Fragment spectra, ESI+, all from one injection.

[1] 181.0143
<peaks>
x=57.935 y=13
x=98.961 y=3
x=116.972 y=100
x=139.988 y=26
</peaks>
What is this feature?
Likely inorganic or metal-containing ion. (p = 0.80). Retention 7.1 min.

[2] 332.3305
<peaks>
x=58.065 y=42 "C3H8N+"
x=69.070 y=6 "C5H9+"
x=81.070 y=7 "C6H9+"
x=91.067 y=10
x=121.101 y=11 "C9H13+"
x=139.111 y=14
x=203.128 y=22
x=240.268 y=33 "C16H34N+ loss of C7H8"
x=259.191 y=18
x=332.331 y=100 "C23H42N+ precursor"
</peaks>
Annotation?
[M]+ of C23H42N; probably Benzyl-dimethyl-tetradecylammonium, CCCCCCCCCCCCCC[N+](C)(C)Cc1ccccc1 or a near isomer. (p = 0.85). Retention 7.1 min.
Candidates for C23H42N [M]+, with the chance of each: 0.85 Benzyl-dimethyl-tetradecylammonium, CCCCCCCCCCCCCC[N+](C)(C)Cc1ccccc1; 0.15 something else

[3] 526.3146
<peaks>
x=57.070 y=35 "C4H9+"
x=67.054 y=21 "C5H7+"
x=71.085 y=25 "C5H11+"
x=88.039 y=77 "C3H6NO2+"
x=98.984 y=33 "H4O4P+"
x=106.050 y=34 "C3H8NO3+"
x=155.010 y=30 "C3H8O5P+"
x=341.304 y=100 "C21H41O3+"
x=385.273 y=54
x=421.271 y=23 "C21H42O6P+"
</peaks>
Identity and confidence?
Tentatively the lipid LPS 18:0 (C24H48NO9P, [M+H]+). (p = 0.68). Retention 7.2 min.

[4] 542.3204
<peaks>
x=55.055 y=19 "C4H7+"
x=67.054 y=35 "C5H7+"
x=69.070 y=23 "C5H9+"
x=81.070 y=34 "C6H9+"
x=86.096 y=68 "C5H12N+"
x=95.085 y=30 "C7H11+"
x=146.982 y=100 "C2H5NaO4P+"
x=337.273 y=19 "C21H37O3+"
x=483.248 y=89 "C23H41NaO7P+ loss of C3H9N"
x=542.322 y=57 "C26H50NNaO7P+ precursor"
</peaks>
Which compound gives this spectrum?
Likely the lipid LPC 18:2 (C26H50NO7P, [M+Na]+). (p = 0.85). Retention 7.2 min.

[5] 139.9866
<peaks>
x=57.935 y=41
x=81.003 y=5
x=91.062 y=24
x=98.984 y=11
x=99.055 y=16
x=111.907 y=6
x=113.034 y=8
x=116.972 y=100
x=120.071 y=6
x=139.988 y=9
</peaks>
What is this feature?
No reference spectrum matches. No formula scored well. Retention 7.2 min.

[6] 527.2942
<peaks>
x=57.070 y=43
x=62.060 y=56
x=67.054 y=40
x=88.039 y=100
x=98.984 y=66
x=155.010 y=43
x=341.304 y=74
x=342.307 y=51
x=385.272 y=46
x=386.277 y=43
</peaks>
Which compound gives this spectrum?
Tentatively the lipid LPE 22:6 (C27H44NO7P, [M+H]+). The selected precursor is its M+1 isotope peak. (p = 0.64). Retention 7.3 min.

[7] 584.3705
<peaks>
x=60.081 y=16 "C3H10N+"
x=71.073 y=3
x=86.096 y=36 "C5H12N+"
x=104.107 y=100 "C5H14NO+"
x=125.000 y=14 "C2H6O4P+"
x=184.073 y=20 "C5H15NO4P+"
x=459.378 y=3
x=584.371 y=20 "C31H55NO7P+ precursor"
</peaks>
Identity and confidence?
Best ion formula, uncertain: C31H55NO7P+. Likely class: Glycerophospholipids. (p = 0.78). Retention 7.3 min.

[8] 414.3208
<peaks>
x=71.049 y=13 "C4H7O+"
x=85.028 y=6 "C4H5O2+"
x=115.075 y=100 "C6H11O2+"
x=116.079 y=26
x=277.216 y=3
x=351.252 y=6 "C21H35O4+ loss of C2H9NO"
</peaks>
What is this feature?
Best ion formula, uncertain: C23H44NO5+. (p = 0.60). Retention 7.3 min.

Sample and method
Organism: Mus musculus
Instrument: Q Exactive
Extract: 70% methanol
Genotype: wild type
Material: ileum
Title: BAAT knockout mouse metabolome
